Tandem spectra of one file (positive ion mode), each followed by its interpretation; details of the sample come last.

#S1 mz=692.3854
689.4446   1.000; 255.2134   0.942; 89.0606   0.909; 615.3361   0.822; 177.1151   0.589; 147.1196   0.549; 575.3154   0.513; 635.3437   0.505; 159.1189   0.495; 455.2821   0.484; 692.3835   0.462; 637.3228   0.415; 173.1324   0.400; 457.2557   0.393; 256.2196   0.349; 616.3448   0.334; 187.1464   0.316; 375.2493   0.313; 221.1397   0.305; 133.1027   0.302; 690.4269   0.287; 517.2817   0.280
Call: Tentative composition C33H58NO14+. A better scan would help confirm this. Retention time: 6.1 min.

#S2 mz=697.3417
697.3409   1.000 (C33H54NaO14+ precursor); 695.3598   0.238; 637.3203   0.177; 577.3006   0.102; 457.2580   0.093 (C25H38NaO6+); 638.3236   0.080; 517.2796   0.061; 635.3366   0.053 (C32H52NaO11+); 397.2339   0.049 (C23H34NaO4+); 255.2111   0.040 (C19H27+); 575.3248   0.040 (C25H51O14+); 173.1335   0.037; 133.0864   0.031; 695.1255   0.026; 578.2999   0.026; 395.2563   0.025 (C24H36NaO3+); 687.9348   0.025; 131.0883   0.025; 177.1115   0.022; 199.1669   0.020; 143.0858   0.019 (C11H11+); 256.2165   0.019
Call: Tentative composition C33H54NaO14+. A better scan would help confirm this. Estimated probability 0.76. Retention time: 6.1 min.

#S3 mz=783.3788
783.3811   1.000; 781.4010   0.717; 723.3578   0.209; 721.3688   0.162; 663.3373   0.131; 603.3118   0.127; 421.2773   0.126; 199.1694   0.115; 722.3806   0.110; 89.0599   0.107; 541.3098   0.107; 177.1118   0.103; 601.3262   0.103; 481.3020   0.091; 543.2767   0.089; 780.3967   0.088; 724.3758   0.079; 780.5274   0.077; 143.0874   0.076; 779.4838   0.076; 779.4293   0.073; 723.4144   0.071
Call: Neutral losses: C2H4O2 to 723.3578, C6H12O6 to 603.3118. Small ions: 89.0599 C4H9O2+. Retention time: 6.1 min.

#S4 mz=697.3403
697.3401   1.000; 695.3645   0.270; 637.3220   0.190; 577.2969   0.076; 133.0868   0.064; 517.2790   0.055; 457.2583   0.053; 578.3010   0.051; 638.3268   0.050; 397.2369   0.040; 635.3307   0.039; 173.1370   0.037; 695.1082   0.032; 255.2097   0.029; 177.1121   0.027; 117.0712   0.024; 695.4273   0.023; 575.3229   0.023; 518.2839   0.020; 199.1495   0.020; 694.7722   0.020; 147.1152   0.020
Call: Tentative composition C33H54NaO14+. A better scan would help confirm this. Retention time: 6.1 min.

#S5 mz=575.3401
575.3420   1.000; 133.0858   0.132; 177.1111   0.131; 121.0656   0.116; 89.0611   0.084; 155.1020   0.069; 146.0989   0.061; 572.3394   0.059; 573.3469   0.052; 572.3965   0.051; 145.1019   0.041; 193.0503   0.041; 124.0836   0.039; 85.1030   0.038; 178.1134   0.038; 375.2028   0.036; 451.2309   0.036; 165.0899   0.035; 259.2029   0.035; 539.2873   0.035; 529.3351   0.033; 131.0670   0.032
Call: Neutral losses: CH2O2 to 529.3351. Small ions: 145.1019 C11H13+. Retention time: 6.1 min.

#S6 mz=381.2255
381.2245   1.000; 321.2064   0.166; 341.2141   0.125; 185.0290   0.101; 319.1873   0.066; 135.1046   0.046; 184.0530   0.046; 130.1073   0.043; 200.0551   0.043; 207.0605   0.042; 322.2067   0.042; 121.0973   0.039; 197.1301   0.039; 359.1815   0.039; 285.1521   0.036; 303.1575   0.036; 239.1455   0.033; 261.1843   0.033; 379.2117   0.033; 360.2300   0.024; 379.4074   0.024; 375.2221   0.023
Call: Tentative composition C19H34NaO6+. A better scan would help confirm this. Retention time: 6.1 min.

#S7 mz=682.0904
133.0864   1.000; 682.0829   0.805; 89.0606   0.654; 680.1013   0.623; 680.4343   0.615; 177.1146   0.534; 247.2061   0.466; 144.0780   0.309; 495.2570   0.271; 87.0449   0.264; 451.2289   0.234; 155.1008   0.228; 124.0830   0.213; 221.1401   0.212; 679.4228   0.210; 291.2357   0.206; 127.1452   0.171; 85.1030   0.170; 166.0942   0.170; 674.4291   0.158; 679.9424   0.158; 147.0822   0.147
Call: Small ions: 87.0449 C4H7O2+. Retention time: 6.1 min.

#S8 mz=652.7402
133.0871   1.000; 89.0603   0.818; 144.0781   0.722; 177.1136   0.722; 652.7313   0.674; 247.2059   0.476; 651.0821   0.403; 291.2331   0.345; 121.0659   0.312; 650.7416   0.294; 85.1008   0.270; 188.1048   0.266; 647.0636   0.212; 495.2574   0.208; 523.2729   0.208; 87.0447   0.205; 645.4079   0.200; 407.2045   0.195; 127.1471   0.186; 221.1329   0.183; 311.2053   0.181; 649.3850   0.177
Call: Small ions: 127.1471 C9H19+, 89.0603 C4H9O2+, 87.0447 C4H7O2+, 85.1008 C6H13+. Retention time: 6.1 min.

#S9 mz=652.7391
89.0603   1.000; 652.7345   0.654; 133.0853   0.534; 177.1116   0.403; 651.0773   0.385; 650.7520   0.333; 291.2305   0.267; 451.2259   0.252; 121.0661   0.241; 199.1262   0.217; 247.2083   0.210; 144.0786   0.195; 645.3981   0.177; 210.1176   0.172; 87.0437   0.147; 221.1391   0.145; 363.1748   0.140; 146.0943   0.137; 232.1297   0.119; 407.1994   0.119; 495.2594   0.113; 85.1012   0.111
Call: Small ions: 89.0603 C4H9O2+, 87.0437 C4H7O2+, 85.1012 C6H13+. Retention time: 6.2 min.

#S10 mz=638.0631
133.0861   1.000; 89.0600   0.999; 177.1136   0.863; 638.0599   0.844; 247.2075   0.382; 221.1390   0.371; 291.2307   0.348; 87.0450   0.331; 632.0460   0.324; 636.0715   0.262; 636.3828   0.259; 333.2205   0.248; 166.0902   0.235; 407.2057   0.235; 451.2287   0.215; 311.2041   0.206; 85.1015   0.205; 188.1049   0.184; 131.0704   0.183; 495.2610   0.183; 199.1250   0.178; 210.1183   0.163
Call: Small ions: 131.0704 C6H11O3+, 89.0600 C4H9O2+, 85.1015 C6H13+. Retention time: 6.2 min.

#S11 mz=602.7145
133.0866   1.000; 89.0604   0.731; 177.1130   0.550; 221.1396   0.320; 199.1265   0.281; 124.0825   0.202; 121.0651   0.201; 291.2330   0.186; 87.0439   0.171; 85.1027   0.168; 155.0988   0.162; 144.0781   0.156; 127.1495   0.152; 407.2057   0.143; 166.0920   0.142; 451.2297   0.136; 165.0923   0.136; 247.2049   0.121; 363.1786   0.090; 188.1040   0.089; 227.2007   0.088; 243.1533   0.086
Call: Small ions: 121.0651 C8H9O+, 89.0604 C4H9O2+, 87.0439 C4H7O2+. Retention time: 6.2 min.

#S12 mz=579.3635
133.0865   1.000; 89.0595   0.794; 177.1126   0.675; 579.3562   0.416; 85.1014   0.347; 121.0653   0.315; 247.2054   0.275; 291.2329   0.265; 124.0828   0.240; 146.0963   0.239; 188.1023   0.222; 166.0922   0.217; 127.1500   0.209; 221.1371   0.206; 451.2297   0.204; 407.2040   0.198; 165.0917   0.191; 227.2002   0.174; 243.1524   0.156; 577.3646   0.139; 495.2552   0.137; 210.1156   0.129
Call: Small ions: 165.0917 C10H13O2+, 146.0963 C10H12N+, 121.0653 C8H9O+, 89.0595 C4H9O2+, 85.1014 C6H13+. Retention time: 6.2 min.

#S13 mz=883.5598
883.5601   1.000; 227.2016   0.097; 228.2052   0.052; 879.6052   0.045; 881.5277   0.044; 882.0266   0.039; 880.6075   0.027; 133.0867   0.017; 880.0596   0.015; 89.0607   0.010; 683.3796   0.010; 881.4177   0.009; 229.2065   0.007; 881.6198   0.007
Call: Tentative composition C42H84NaO17+. This ion alone may not settle the call. Retention time: 6.2 min.

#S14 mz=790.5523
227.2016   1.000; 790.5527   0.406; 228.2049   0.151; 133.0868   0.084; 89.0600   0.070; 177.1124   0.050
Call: Tentative composition C38H80NO15+. This spectrum alone may not be enough to confirm it. Retention time: 6.2 min.

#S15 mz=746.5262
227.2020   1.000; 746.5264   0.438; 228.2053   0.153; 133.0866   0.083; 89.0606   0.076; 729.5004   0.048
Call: Tentative composition C36H76NO14+. A better scan would help confirm this. Retention time: 6.2 min.

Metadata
Source: Homo sapiens
Acquired on: maXis impact HD
Method: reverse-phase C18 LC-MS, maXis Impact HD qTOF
Material: stool (fecal swab)
Extract: 90% ethanol-water
Project: American Gut Phase 1 - Metabolomics
